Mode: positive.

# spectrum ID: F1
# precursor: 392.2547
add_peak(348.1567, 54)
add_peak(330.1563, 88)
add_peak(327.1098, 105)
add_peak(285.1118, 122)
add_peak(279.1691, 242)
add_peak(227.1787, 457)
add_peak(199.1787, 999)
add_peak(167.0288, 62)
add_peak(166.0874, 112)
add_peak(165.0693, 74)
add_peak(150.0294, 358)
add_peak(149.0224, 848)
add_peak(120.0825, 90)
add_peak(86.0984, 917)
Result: Tentative composition C21H34N3O4+. This scan alone may not settle the call. Retention 15.1 min.

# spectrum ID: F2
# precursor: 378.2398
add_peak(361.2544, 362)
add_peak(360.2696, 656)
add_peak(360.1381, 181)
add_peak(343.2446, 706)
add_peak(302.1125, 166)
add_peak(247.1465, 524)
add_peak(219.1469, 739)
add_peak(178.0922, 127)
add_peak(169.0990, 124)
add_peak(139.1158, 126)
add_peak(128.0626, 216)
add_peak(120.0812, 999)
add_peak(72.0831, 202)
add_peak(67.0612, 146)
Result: By mass alone: 120.0812 C8H10N+. Commonly read as 120.0812 (phenylalanine immonium), though other structures fit. Retention 15.1 min.

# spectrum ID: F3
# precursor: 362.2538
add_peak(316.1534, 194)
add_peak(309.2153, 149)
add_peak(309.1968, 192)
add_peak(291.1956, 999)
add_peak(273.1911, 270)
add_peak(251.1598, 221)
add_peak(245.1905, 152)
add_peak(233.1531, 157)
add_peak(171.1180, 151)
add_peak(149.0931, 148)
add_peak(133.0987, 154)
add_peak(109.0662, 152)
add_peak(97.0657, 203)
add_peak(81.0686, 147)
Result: Tentatively delta10-13-PhytoF, CCC1OC(C(O)C=CC(O)CCCCCCCC(=O)O)CC1O or a related isomer (C18H32O6, [M+NH4]+). Retention 15.0 min.

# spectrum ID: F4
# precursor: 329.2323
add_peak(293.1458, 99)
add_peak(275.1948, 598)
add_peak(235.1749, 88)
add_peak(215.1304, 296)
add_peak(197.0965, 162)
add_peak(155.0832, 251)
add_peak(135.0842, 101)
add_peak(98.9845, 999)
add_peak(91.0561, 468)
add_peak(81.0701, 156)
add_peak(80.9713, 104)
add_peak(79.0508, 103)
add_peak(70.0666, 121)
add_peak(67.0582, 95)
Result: By mass alone: 81.0701 C6H9+. Retention 15.1 min.

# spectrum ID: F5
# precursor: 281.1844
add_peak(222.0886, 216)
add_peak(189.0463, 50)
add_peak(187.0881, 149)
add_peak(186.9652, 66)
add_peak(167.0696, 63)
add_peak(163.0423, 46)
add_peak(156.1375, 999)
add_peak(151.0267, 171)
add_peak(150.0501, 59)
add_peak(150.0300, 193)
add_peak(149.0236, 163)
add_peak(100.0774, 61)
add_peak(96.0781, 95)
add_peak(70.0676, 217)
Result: Tentative composition C15H25N2O3+. This scan alone may not settle the call. Retention 15.0 min.

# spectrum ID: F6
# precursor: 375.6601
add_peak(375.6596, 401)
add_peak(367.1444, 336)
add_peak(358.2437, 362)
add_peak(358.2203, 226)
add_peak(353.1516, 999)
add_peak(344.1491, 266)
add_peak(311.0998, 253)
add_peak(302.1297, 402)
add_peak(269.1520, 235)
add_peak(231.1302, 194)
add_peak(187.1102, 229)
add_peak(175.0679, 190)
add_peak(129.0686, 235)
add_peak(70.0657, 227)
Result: By mass alone: 70.0657 C4H8N+. Commonly read as 70.0657 (proline immonium), though other structures fit. Retention 15.2 min.

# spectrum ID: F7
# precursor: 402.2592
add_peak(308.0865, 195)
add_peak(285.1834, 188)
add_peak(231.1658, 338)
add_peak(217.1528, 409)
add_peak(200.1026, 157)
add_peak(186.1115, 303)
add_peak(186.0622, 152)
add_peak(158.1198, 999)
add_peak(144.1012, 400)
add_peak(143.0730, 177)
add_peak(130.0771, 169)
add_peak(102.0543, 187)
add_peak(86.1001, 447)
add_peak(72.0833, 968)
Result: Ion formula C19H36N3O6+; adduct and structure open. Retention 15.0 min.

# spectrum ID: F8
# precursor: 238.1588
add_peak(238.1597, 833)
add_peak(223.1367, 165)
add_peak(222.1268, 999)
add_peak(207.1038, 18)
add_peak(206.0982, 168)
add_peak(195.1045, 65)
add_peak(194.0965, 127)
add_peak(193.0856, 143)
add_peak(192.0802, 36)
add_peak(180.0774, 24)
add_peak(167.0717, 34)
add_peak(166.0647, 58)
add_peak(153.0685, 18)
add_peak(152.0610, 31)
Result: Likely formula C17H19N ([M+H]+, ion C17H20N+). Retention 15.0 min.
Fragment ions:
- 166.0647: C12H8N+ (C5H12 lost)
- 194.0965: C14H12N+ (C3H8 lost)
- 222.1268: C16H16N+ (CH4 lost)
- 223.1367: C16H17N+•
- 238.1597: precursor

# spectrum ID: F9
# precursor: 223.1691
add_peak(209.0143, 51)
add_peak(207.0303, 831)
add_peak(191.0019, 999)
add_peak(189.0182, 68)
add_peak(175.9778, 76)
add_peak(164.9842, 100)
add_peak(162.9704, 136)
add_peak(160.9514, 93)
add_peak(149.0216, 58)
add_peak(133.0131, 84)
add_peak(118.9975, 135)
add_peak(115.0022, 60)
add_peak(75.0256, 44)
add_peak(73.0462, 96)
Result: Tentative composition C14H23O2+. This spectrum alone may not be enough to confirm it. Some main peaks are unassigned, so the spectrum may be mixed. Retention 15.0 min.

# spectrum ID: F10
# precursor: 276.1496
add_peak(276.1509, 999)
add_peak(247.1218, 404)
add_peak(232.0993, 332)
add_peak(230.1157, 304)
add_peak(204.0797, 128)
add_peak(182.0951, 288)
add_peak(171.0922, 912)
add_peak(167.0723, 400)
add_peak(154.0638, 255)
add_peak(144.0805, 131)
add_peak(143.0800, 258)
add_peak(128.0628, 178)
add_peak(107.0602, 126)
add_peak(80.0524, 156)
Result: No annotation. Retention 15.0 min.

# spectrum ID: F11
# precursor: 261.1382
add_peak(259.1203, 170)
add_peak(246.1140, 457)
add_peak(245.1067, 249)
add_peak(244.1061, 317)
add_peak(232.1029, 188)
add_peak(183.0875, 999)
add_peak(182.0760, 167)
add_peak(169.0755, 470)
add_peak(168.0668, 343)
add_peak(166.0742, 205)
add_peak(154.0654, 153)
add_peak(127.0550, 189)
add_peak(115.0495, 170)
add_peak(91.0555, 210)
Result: By mass alone: 127.0550 C10H7+, 115.0495 C4H7N2O2+, 91.0555 C7H7+. Commonly read as 91.0555 (benzyl or tropylium), though other structures fit. Retention 15.0 min.

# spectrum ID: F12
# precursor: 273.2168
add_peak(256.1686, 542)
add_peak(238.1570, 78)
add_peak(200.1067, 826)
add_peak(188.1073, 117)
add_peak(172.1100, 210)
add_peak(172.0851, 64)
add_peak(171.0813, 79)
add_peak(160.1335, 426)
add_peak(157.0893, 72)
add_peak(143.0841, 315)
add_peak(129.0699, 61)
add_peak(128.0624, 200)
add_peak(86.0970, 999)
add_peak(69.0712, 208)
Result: Likely formula C14H28N2O3 ([M+H]+, ion C14H29N2O3+). Likely class: Carboxylic acids and derivatives. This scan alone may not settle the call. Retention 15.2 min.
Fragment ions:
- 69.0712: C5H9+
- 86.0970: C5H12N+
- 128.0624: C10H8+•
- 129.0699: C10H9+
- 160.1335: C8H18NO2+

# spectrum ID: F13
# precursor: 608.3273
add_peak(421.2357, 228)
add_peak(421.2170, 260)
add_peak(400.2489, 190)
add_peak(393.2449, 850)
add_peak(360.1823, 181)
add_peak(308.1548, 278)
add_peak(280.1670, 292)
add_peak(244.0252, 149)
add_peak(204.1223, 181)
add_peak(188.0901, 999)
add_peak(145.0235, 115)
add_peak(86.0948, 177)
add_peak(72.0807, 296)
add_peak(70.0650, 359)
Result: By mass alone: 72.0807 C4H10N+, 70.0650 C4H8N+. Commonly read as 70.0650 (proline immonium), though other structures fit. Retention 14.9 min.

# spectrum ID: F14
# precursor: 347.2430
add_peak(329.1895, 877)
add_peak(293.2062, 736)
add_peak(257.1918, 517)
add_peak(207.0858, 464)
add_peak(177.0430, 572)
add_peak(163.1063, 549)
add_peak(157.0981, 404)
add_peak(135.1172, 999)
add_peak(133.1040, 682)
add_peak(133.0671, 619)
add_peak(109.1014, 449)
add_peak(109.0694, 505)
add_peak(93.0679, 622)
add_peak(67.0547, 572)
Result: Tentative composition C18H35O6+. Retention 15.2 min.

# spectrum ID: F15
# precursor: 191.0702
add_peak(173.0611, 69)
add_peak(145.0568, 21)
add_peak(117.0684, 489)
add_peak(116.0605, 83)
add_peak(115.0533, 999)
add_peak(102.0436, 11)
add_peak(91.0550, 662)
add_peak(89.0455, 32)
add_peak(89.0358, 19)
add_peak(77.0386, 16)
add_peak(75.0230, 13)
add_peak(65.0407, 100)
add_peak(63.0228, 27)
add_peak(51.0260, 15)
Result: Ion formula C11H11O3+; adduct and structure open. Another ion of the same compound would help confirm this. Retention 14.9 min.

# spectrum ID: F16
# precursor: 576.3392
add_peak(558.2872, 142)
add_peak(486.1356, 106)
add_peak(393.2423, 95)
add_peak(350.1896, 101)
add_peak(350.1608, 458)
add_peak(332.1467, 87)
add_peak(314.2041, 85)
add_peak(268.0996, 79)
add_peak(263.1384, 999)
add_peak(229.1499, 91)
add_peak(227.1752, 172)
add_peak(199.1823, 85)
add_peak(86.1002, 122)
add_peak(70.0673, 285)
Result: Likely formula C29H45N5O7 ([M+H]+, ion C29H46N5O7+). Likely class: Polypeptides. This scan alone may not settle the call. Retention 15.2 min.
Fragment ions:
- 199.1823: C11H23N2O+
- 227.1752: C12H23N2O2+
- 314.2041: C10H28N5O6+
- 332.1467: C13H22N3O7+
- 350.1608: C18H24NO6+
- 350.1896: C23H26O3+•

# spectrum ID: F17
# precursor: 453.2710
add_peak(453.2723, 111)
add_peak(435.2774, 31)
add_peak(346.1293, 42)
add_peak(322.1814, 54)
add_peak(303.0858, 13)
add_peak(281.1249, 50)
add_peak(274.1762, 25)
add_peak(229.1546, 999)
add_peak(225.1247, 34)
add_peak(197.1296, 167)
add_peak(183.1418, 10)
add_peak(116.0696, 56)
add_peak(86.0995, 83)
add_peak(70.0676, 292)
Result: Likely formula C22H36N4O6 ([M+H]+, ion C22H37N4O6+). Retention 14.9 min.
Fragment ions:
- 197.1296: C10H17N2O2+
- 229.1546: C11H21N2O3+
- 281.1249: C12H17N4O4+
- 322.1814: C21H24NO2+
- 453.2723: precursor

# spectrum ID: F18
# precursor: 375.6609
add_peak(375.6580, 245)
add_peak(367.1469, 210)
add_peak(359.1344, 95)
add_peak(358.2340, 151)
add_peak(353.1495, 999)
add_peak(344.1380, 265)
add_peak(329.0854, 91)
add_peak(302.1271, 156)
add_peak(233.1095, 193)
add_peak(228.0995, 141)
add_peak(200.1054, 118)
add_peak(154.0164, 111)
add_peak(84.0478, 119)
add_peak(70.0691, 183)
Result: Not annotated. Retention 15.2 min.

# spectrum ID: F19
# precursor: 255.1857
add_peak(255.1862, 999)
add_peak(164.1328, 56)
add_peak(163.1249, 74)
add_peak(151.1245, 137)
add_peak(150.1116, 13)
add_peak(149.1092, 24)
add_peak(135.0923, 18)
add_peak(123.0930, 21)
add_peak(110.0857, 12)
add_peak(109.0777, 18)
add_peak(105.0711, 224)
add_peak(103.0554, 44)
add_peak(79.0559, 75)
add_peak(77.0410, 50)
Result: By mass alone: 151.1245 C9H15N2+, 123.0930 C7H11N2+, 105.0711 C8H9+, 103.0554 C8H7+. Retention 14.8 min.

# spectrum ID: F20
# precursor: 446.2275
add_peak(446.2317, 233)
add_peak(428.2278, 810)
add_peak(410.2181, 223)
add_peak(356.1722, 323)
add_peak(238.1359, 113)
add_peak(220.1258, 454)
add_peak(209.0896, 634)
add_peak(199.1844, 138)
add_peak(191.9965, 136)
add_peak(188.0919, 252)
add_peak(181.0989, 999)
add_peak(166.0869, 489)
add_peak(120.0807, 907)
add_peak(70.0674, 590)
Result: By mass alone: 120.0807 C8H10N+. Commonly read as 120.0807 (phenylalanine immonium), though other structures fit. Retention 14.8 min.

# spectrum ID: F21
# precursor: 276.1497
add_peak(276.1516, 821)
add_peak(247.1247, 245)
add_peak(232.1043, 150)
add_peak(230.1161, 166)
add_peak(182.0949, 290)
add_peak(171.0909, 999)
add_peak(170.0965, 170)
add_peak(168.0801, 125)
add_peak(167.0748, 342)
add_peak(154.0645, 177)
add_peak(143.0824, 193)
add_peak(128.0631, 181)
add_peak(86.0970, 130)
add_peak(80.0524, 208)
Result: By mass alone: 170.0965 C12H12N+, 86.0970 C5H12N+. Retention 15.0 min.

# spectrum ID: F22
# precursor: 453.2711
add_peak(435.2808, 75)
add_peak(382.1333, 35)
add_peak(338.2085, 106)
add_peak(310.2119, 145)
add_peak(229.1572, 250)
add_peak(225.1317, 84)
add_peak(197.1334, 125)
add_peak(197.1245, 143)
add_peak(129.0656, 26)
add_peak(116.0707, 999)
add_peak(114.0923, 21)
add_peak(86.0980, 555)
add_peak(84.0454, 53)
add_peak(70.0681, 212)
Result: Likely formula C22H36N4O6 ([M+H]+, ion C22H37N4O6+). Retention 15.0 min.
Fragment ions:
- 84.0454: C4H6NO+
- 116.0707: C5H10NO2+
- 197.1245: C5H17N4O4+
- 197.1334: C15H17+
- 229.1572: C14H19N3+•
- 310.2119: C16H28N3O3+
- 338.2085: C17H28N3O4+

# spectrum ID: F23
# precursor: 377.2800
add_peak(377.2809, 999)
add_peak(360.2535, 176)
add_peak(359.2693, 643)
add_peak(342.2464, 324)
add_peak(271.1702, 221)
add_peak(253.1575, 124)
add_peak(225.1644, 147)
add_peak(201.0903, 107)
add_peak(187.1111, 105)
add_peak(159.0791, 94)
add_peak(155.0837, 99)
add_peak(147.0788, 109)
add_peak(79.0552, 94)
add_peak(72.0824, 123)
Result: Tentative composition C22H37N2O3+. This scan alone may not settle the call. Retention 15.2 min.

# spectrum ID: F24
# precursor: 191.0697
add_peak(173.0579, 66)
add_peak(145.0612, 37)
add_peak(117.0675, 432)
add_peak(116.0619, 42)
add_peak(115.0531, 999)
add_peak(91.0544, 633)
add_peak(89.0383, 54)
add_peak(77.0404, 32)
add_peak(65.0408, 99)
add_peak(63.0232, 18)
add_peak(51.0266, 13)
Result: Ion formula C11H11O3+; adduct and structure open. Another ion of the same compound would help confirm this. Retention 14.8 min.

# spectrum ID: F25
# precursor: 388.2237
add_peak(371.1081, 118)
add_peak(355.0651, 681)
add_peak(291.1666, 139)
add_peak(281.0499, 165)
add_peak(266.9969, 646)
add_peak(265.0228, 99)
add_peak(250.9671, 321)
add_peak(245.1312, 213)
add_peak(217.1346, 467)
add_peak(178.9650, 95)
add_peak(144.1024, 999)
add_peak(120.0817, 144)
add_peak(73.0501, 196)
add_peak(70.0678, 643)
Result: Likely formula C21H29N3O4 ([M+H]+, ion C21H30N3O4+). Some main peaks are unassigned, so the spectrum may be mixed. Retention 14.8 min.

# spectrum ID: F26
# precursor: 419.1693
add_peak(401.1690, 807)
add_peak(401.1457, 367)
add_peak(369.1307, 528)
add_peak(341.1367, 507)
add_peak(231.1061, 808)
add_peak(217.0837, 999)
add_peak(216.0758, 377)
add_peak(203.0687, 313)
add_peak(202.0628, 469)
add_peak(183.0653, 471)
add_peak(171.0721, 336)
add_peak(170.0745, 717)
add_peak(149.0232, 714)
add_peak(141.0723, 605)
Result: Ion formula C22H27O8+; adduct and structure open. Another ion of the same compound would help confirm this. Retention 15.0 min.

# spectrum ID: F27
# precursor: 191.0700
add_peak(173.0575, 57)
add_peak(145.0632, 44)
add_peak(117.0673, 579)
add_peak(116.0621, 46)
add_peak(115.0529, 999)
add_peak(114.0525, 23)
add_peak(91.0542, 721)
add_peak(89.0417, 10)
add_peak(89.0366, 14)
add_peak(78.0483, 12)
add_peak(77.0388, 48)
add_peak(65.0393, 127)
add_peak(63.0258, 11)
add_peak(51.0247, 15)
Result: Ion formula C11H11O3+; adduct and structure open. Another ion of the same compound would help confirm this. Retention 14.9 min.

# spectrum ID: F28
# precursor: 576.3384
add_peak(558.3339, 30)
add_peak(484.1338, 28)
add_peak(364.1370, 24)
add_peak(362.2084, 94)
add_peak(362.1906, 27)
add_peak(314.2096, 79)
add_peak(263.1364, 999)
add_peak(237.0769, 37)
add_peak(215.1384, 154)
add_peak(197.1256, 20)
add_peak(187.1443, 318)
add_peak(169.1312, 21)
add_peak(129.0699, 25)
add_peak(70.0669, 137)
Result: Likely formula C29H45N5O7 ([M+H]+, ion C29H46N5O7+). This scan alone may not settle the call. Retention 15.0 min.
Fragment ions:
- 187.1443: C9H19N2O2+
- 263.1364: C9H19N4O5+
- 314.2096: C15H28N3O4+
- 362.2084: C19H28N3O4+

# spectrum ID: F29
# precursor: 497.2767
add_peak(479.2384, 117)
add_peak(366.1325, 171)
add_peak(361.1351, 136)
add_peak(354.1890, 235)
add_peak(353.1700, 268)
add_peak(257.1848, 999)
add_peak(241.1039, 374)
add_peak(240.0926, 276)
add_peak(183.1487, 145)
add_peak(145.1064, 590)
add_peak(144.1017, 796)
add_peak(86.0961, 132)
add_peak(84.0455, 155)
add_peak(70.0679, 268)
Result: By mass alone: 86.0961 C5H12N+, 84.0455 C4H6NO+. Commonly read as 84.0455 (glutamate or glutamine fragment), though other structures fit. Retention 14.8 min.

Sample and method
Source given for the study: vinegar
Acquired on: Agilent 5977B,  TripleTOF5600
Material: commercial vinegar
Dataset: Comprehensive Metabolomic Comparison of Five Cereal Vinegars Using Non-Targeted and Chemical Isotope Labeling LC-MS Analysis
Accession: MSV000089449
